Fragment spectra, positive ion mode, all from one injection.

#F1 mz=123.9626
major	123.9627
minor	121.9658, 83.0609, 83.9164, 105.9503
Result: Reads as inorganic or metal-containing ion. This scan alone may not settle the call. Confidence 0.65. Elutes at 10.3 min.

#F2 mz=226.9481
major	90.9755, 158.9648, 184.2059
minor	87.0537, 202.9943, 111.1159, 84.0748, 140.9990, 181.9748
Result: Reads as inorganic or metal-containing ion. This scan alone may not settle the call. Confidence 0.70. Elutes at 10.4 min.

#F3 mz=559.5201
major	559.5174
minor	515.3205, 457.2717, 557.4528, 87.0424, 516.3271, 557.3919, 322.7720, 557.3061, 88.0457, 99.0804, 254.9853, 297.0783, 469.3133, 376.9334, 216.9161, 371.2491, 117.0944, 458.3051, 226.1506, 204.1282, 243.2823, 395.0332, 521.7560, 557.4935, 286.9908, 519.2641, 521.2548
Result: Best ion formula, uncertain: C34H68N2NaO2+. This ion alone may not settle the call. Elutes at 10.4 min.

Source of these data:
Organism or sample type: Homo sapiens
Instrument: maXis
Study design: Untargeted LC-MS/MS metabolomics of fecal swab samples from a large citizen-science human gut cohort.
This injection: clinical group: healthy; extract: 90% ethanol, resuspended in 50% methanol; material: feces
Dataset: AmericanGut3K dataset
